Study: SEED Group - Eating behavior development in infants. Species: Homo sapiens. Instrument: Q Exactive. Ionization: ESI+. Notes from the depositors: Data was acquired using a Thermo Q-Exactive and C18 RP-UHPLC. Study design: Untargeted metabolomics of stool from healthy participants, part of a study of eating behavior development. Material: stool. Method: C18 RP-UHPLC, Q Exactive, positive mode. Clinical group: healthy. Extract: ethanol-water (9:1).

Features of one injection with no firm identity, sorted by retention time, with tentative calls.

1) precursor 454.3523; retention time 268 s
81.070 24 C6H9+
89.060 36
93.070 30 C7H9+
95.086 52 C7H11+
105.070 26 C8H9+
107.085 18 C8H11+
109.101 17 C8H13+
113.096 15 C7H13O+
119.085 31 C9H11+
121.101 16 C9H13+
131.085 27 C10H11+
133.101 80
135.117 19 C10H15+
143.085 19 C11H11+
145.101 34 C11H13+
147.117 28 C11H15+
157.101 15 C12H13+
159.116 17 C12H15+
169.101 23 C13H13+
175.112 47 C12H15O+
183.117 20 C14H15+
187.148 17 C14H19+
193.122 27 C12H17O2+
215.104 39
239.179 28 C18H23+
251.179 65
257.190 15
275.125 53
283.205 37
335.146 78
347.273 40
365.283 100 C26H37O+ loss of H11NO4
383.295 94 C26H39O2+ loss of H9NO3
395.167 94
401.305 55 C26H41O3+ loss of 2 H2O + NH3
419.313 18
Assignment: Ion C26H48NO5+, likely [M+NH4]+ of C26H44O5; structure open. Confidence 0.81.

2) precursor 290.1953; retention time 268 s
57.034 3
67.054 5 C5H7+
69.070 3
71.049 70 C4H7O+
79.054 2
81.070 6 C6H9+
83.086 10 C6H11+
93.070 14 C7H9+ loss of C7H19NO5
95.085 63 C7H11+ loss of C7H17NO5
96.089 2
97.065 5 C6H9O+ loss of C8H19NO4
107.085 19 C8H11+ loss of C6H17NO5
109.101 10 C8H13+ loss of C6H15NO5
135.117 61 C10H15+ loss of C4H13NO5
136.120 3
153.127 100 C10H17O+ loss of C4H11NO4
154.131 4
166.086 3
213.148 21 C12H21O3+ loss of C2H7NO2
Assignment: Ion C14H28NO5+, likely [M+NH4]+ of C14H24O5; structure open. Confidence 0.83.

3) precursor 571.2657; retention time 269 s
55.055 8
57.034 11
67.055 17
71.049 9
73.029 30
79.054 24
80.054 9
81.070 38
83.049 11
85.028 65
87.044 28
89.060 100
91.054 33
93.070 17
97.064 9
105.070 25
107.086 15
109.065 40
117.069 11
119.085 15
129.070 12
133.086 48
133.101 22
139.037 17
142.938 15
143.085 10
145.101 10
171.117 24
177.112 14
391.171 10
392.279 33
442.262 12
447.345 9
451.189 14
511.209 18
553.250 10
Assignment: By mass alone: 171.117 C13H15+, 145.101 C11H13+, 143.085 C11H11+, 129.070 C10H9+, 119.085 C9H11+, 117.069 C9H9+, 109.065 C7H9O+, 107.086 C8H11+, 105.070 C8H9+, 97.064 C6H9O+, 93.070 C7H9+, 91.054 C7H7+, 89.060 C4H9O2+, 87.044 C4H7O2+, 85.028 C4H5O2+, 83.049 C5H7O+, 81.070 C6H9+, 79.054 C6H7+, 73.029 C3H5O2+, 71.049 C4H7O+, 67.055 C5H7+, 57.034 C3H5O+, 55.055 C4H7+. Candidate ion formulas, none certain: C33H40NaO7+, score 0.32.

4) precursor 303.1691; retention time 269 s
79.054 16 C6H7+
81.070 2
84.044 3
95.086 2
97.101 3
107.085 33 C8H11+ loss of C9H12N2O3
124.076 23 C7H10NO+ loss of C10H13NO2
125.096 2
138.091 4 C8H12NO+ loss of C9H11NO2
143.143 4
148.076 6 C9H10NO+ loss of C8H13NO2
166.086 14 C9H12NO2+ loss of C8H11NO
180.102 82 C10H14NO2+ loss of C7H9NO
181.105 3
211.002 2
226.123 2
228.126 3
229.134 2
230.141 5
243.149 94 C15H19N2O+ loss of C2H4O2
244.152 7
244.227 2
254.154 2
257.128 2
267.149 3
285.158 5
303.169 100 precursor
Assignment: Tentatively CCC1=C(C)C(=O)NC1=Cc1[nH]c(C)c(CCC(=O)O)c1C or a related isomer (C17H22N2O3, [M+H]+). Confidence 0.51.
Structure candidates for C17H22N2O3 [M+H]+, most likely first: CCC1=C(C)C(=O)NC1=Cc1[nH]c(C)c(CCC(=O)O)c1C 36% | CCC1=C(CC)C(=Cc2[nH]cc(CCC(=O)O)c2C)NC1=O 3% | none of these 61%

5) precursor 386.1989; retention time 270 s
67.055 54 C5H7+
69.070 47 C5H9+
79.054 44 C6H7+
81.070 74 C6H9+
85.028 100 C4H5O2+
87.044 32 C4H7O2+
88.039 54 C3H6NO2+
89.060 33
91.054 72 C7H7+
93.070 59 C7H9+
95.085 69 C7H11+
105.070 83 C8H9+
107.086 48 C8H11+
109.101 38 C8H13+
114.055 32 C5H8NO2+
117.070 28 C9H9+
119.086 79 C9H11+
120.995 40 C3H5O3S+
121.101 36 C9H13+
124.076 39 C7H10NO+
131.086 28 C10H11+
132.011 24 C4H6NO2S+
133.101 47
135.116 25 C10H15+
138.022 76 C3H8NO3S+
145.101 27 C11H13+
147.117 87 C11H15+
159.117 22 C12H15+
160.060 51 C6H10NO4+
189.164 40 C14H21+ loss of C5H11NO5S
232.928 88
238.038 52
250.939 36
256.050 26
341.149 22
363.124 23
Assignment: Ion formula probably C19H32NO5S+. This scan alone may not settle the call. Confidence 0.74.

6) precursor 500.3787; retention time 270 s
57.034 9 C3H5O+
59.050 100 C3H7O+
99.080 2
115.075 5 C6H11O2+
117.091 38 C6H13O2+
175.133 14 C9H19O3+
233.175 4 C12H25O4+
447.348 2
Assignment: [M+NH4]+ of C24H50O9, probably PPG (8), CC(O)COC(C)COC(C)COC(C)COC(C)COC(C)COC(C)COC(C)CO. Likely class: Organooxygen compounds. Confidence 0.72.
Structure candidates for C24H50O9 [M+NH4]+, most likely first: PPG (8), CC(O)COC(C)COC(C)COC(C)COC(C)COC(C)COC(C)COC(C)CO 72% | CC(O)COC(C)COC(C)COC(C)COCC(C)OCC(C)OCC(C)OCC(C)O 6% | none of these 22%

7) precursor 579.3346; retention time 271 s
67.054 2 C5H7+
71.050 1 C4H7O+
73.029 4 C3H5O2+
73.065 2 C4H9O+
80.055 1
81.070 2 C6H9+
83.050 1
84.081 1
85.065 1 C5H9O+
87.044 4 C4H7O2+
89.060 14 C4H9O2+
93.070 1 C7H9+
95.086 2 C7H11+
97.065 1 C6H9O+
105.070 1
107.086 1 C8H11+
119.086 2 C9H11+
121.076 2
131.086 1 C10H11+
133.086 8
141.102 1
147.115 1
148.004 4
159.116 1 C12H15+
166.088 1
177.112 2 C8H17O4+
185.132 1 C14H17+
185.233 1
201.838 1
204.135 1
275.136 1
293.149 5
447.344 1
463.252 1 C20H40NaO10+ loss of C6H12O2
526.293 1
579.335 100 precursor
Assignment: Tentatively CCCCCC(=O)OCCOCCOCCOCCOCCOCCOCCOCCOCCOCCO (C26H52O12, [M+Na]+). Likely class: Fatty Acyls. Another ion of the same compound would help confirm this. Confidence 0.70.

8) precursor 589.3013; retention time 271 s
73.029 4 C3H5O2+
87.044 6 C4H7O2+
89.060 15
121.089 3
133.086 7
143.107 18 C8H15O2+
211.124 2
297.122 3
299.138 13 C17H19N2O3+
301.154 8 C17H21N2O3+
333.183 21 C21H23N3O+•
334.188 3
346.192 39 C22H24N3O+
347.194 5
348.207 42 C22H26N3O+
349.211 6
392.197 15 C23H26N3O3+ loss of C10H15NO3
393.201 3
405.205 9
406.212 25 C24H28N3O3+ loss of C9H13NO3
407.216 4
421.236 17
447.214 7
464.218 100 C26H30N3O5+ loss of C7H11NO
465.224 60 C26H31N3O5+•
466.231 13
589.301 24 precursor
Assignment: Ion C33H41N4O6+, likely [M+H]+ of C33H40N4O6; structure open. Likely class: Tetrapyrroles and derivatives. Confidence 0.75.
Structure candidates for C33H40N4O6 [M+H]+, most likely first: CC=C1C(=CC2=NC(=Cc3[nH]c(CC4NC(=O)C(CC)=C4C)c(C)c3CCC(=O)O)C(CCC(=O)O)=C2C)NC(=O)C1C (in silico) 10% | none of these 90%

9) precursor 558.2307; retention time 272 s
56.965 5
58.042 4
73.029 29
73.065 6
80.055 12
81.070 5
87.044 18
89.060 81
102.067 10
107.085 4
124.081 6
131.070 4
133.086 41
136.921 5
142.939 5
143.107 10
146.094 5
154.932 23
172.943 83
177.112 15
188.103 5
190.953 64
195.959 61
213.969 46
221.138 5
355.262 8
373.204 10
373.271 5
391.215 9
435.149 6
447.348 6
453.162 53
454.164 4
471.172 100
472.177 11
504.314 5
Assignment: By mass alone: 143.107 C8H15O2+, 89.060 C4H9O2+, 87.044 C4H7O2+, 81.070 C6H9+, 73.065 C4H9O+, 73.029 C3H5O2+.

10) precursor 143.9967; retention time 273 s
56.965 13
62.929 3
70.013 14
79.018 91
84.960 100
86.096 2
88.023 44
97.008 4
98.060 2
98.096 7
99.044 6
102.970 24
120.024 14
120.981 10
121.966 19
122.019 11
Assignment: By mass alone: 79.018 C5H3O+.

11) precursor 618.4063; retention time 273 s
71.086 3
87.044 3
89.060 20 C4H9O2+ from *CCOCCO
133.086 11
143.107 100 C8H15O2+ from *CCOC(=O)CCCCC
144.110 4
177.112 2
Assignment: [M+NH4]+ of C28H56O13, probably CCCCCC(=O)OCCOCCOCCOCCOCCOCCOCCOCCOCCOCCOCCO. Confidence 0.72.
Structure candidates for C28H56O13 [M+NH4]+, most likely first: CCCCCC(=O)OCCOCCOCCOCCOCCOCCOCCOCCOCCOCCOCCO 72% | CCC(C)(C)C(=O)OCCOCCOCCOCCOCCOCCOCCOCCOCCOCCOCCO 3% | none of these 25%

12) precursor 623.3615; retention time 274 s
67.055 2 C5H7+
71.049 2 C4H7O+
73.029 14 C3H5O2+
73.065 3 C4H9O+
79.055 3 C6H7+
80.055 3
81.070 7 C6H9+
83.049 2
85.028 2 C4H5O2+
87.044 21 C4H7O2+
89.060 52 C4H9O2+
91.054 2
93.070 2
95.085 8 C7H11+
105.070 3 C8H9+
107.086 3 C8H11+
113.060 4 C6H9O2+
119.086 2 C9H11+
121.075 2
121.101 3 C9H13+
131.085 2 C10H11+
133.086 26
145.101 2 C11H13+
170.190 10
171.194 2
177.112 8 C8H17O4+
180.102 8
216.196 11
301.153 18
325.116 4
335.235 4
353.247 4
354.253 2
371.258 2
447.345 3
623.361 100 precursor
Assignment: Tentatively CCCCCC(=O)OCCOCCOCCOCCOCCOCCOCCOCCOCCOCCOCCO (C28H56O13, [M+Na]+). Another ion of the same compound would help confirm this. Confidence 0.67.

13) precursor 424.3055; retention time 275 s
81.070 3
95.085 6 C7H11+
101.060 3
121.101 3
143.085 3
145.101 6 C11H13+
157.101 5 C12H13+
159.117 3
171.117 3
183.117 3
185.132 4
197.132 4 C15H17+
199.148 5 C15H19+
209.133 7 C16H17+
211.148 3
213.163 3
225.164 5 C17H21+ loss of C7H21NO5
227.143 8 C16H19O+ loss of C8H23NO4
235.148 13
243.138 10
245.153 15
253.158 15
271.169 24
285.184 6
297.184 7
307.241 8 C23H31+ loss of CH11NO5
311.200 4
317.226 17
335.236 43 C24H31O+ loss of H11NO4
336.240 5
353.248 100 C24H33O2+ loss of H9NO3
354.251 12
371.258 36 C24H35O3+ loss of 2 H2O + NH3
372.261 4
389.268 23 C24H37O4+ loss of H2O + NH3
390.272 3
Assignment: Tentatively 7-Ketodeoxycholic acid, CC(CCC(=O)O)C1CCC2C3C(=O)CC4CC(O)CCC4(C)C3CC(O)C12C (C24H38O5, [M+NH4]+). Likely class: Steroids and steroid derivatives. Confidence 0.67.
Structure candidates for C24H38O5 [M+NH4]+, most likely first: 7-Ketodeoxycholic acid, CC(CCC(=O)O)C1CCC2C3C(=O)CC4CC(O)CCC4(C)C3CC(O)C12C 67% | none of these 33%

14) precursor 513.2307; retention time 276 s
55.055 5 C4H7+
67.054 13 C5H7+
71.049 7 C4H7O+
73.029 6 C3H5O2+
79.054 13 C6H7+
81.070 17 C6H9+
83.049 72 C5H7O+
85.028 18 C4H5O2+
87.044 5 C4H7O2+
89.060 13 C4H9O2+
91.054 17 C7H7+
93.070 18 C7H9+
95.085 16 C7H11+
97.065 5 C6H9O+
105.070 19 C8H9+
107.085 15 C8H11+
109.065 9 C7H9O+
109.101 7 C8H13+
111.080 7 C7H11O+
117.070 20 C9H9+
119.085 21 C9H11+
121.101 10 C9H13+
131.085 31 C10H11+
133.086 8
133.101 8
135.080 5 C9H11O+
145.101 35 C11H13+
147.117 43 C11H15+
173.132 21 C13H17+
191.143 35 C13H19O+
273.145 9 C15H22NaO3+
333.167 15 C17H26NaO5+ loss of C6H12O6
393.188 26 C19H30NaO7+ loss of C4H8O4
453.209 60 C21H34NaO9+ loss of C2H4O2
454.212 6
513.229 100 precursor
Assignment: Ion C23H38NaO11+, likely [M+Na]+ of C23H38O11; structure open. This scan alone may not settle the call. Confidence 0.75.

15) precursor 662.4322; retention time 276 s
73.029 7 C3H5O2+
87.044 14 C4H7O2+
89.060 47 C4H9O2+ from *CCOCCO
107.086 2
133.086 25
143.107 100 C8H15O2+ from *CCOC(=O)CCCCC
144.110 4
177.112 5 C8H17O4+ from *CCOCCOCCOCCO
202.217 6 C12H28NO+
Assignment: [M+NH4]+ of C30H60O14, probably CCCCCC(=O)OCCOCCOCCOCCOCCOCCOCCOCCOCCOCCOCCOCCO. Likely class: Fatty Acyls. Confidence 0.73.
Structure candidates for C30H60O14 [M+NH4]+, most likely first: CCCCCC(=O)OCCOCCOCCOCCOCCOCCOCCOCCOCCOCCOCCOCCO 73% | none of these 27%

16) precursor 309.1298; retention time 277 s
55.055 4 C4H7+
57.034 2
59.050 4 C3H7O+
60.081 4
67.055 5 C5H7+
79.054 11 C6H7+
81.070 11 C6H9+
83.049 2
83.086 5 C6H11+
84.960 5
85.028 12 C4H5O2+
91.054 2
93.070 7 C7H9+
95.086 5 C7H11+
105.070 4 C8H9+
107.085 24 C8H11+
109.101 3 C8H13+
121.101 3 C9H13+ loss of C5H9NaO6
123.117 12 C9H15+ loss of C5H7NaO6
125.096 18 C8H13O+ loss of C6H9NaO5
133.101 2
141.016 13 C4H6NaO4+ loss of C10H16O2
149.133 4 C11H17+ loss of C3H5NaO6
189.089 5 C10H14NaO2+ loss of C4H8O4
189.126 1
227.128 2
249.109 45 C12H18NaO4+ loss of C2H4O2
249.146 12
250.114 3
258.937 4
263.125 10 C13H20NaO4+ loss of CH2O2
264.155 2
268.922 4
274.098 1
286.932 21
309.131 100 precursor
Assignment: Ion formula probably C14H22NaO6+. Confidence 0.56.
